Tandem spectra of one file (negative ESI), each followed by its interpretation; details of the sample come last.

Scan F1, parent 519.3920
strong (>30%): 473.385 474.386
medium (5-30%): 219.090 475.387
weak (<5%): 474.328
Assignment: Best ion formula, uncertain: C28H55O8-. This scan alone may not settle the call. Estimated probability 0.80. RT 658 s.
Assigned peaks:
- m/z 473.385 C27H53O6- (CH2O2 lost)

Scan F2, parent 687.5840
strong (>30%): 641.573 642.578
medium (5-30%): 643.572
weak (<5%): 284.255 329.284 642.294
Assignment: Reads as inorganic or metal-containing ion. Estimated probability 0.80. RT 660 s.

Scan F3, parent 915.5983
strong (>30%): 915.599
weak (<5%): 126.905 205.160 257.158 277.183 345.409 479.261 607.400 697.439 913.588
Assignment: Best ion formula, uncertain: C56H83O10-. This scan alone may not settle the call. RT 661 s.

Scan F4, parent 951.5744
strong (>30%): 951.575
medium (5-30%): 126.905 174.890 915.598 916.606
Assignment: C56H84ClO10-; most likely C56H84O10 as [M+Cl]-. No structure assigned. Another ion of the same compound would help confirm this. Estimated probability 0.75. RT 661 s.
Assigned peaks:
- m/z 915.598 C56H83O10- (HCl lost)
- m/z 916.606 C56H84O10-•
- m/z 951.575 C56H84ClO10- (precursor)

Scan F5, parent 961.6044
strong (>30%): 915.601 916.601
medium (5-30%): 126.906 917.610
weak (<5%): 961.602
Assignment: Best ion formula, uncertain: C50H90O15P-. Estimated probability 0.59. RT 661 s.
Assigned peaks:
- m/z 915.601 C49H88O13P- (CH2O2 lost)
- m/z 917.610 C49H90O13P- (CO2 lost)
- m/z 961.602 C50H90O15P- (precursor)

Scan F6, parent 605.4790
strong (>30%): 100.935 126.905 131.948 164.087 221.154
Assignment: Best ion formula, uncertain: C37H65O6-. Much of the strong signal is not assigned to this ion. RT 661 s.

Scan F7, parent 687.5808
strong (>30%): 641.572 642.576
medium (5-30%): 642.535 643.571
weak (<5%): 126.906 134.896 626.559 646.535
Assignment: Reads as inorganic or metal-containing ion. Estimated probability 0.80. RT 662 s.

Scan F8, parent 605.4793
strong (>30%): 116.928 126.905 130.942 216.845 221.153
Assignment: Best ion formula, uncertain: C37H65O6-. Much of the strong signal is not assigned to this ion. RT 663 s.

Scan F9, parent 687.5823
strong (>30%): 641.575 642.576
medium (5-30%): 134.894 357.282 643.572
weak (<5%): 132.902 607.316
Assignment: Reads as inorganic or metal-containing ion. Estimated probability 0.80. RT 663 s.

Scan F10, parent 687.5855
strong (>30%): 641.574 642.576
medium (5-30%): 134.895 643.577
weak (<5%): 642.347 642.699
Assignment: Reads as inorganic or metal-containing ion. Estimated probability 0.80. RT 665 s.

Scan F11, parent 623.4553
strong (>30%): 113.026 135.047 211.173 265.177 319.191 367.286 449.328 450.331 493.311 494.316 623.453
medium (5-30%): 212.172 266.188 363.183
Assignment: Best ion formula, uncertain: C36H63O8-. This scan alone may not settle the call. RT 666 s.

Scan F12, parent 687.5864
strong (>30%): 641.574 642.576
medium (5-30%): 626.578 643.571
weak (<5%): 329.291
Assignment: Reads as inorganic or metal-containing ion. Estimated probability 0.80. RT 667 s.

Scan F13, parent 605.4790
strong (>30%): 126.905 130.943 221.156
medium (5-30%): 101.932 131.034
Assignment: Best ion formula, uncertain: C37H65O6-. Much of the strong signal is not assigned to this ion. RT 669 s.

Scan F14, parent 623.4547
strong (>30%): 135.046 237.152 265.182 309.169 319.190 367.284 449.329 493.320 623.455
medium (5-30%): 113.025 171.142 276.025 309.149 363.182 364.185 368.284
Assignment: Best ion formula, uncertain: C36H63O8-. This scan alone may not settle the call. RT 670 s.

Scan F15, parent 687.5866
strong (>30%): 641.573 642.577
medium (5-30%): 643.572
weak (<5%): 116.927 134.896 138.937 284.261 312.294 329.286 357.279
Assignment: Reads as inorganic or metal-containing ion. Estimated probability 0.80. RT 670 s.

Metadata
Organism or sample type: Asparagopsis taxiformis
Acquired on: Bruker timsTOF
Material: gametophyte thalli
Sampling year: 2022
Time: Spring
Sample: chromatography: Reversed phase; Phenomenex Kinetex C18 (50 x 2.1mm,1.7um); month: 4
Project: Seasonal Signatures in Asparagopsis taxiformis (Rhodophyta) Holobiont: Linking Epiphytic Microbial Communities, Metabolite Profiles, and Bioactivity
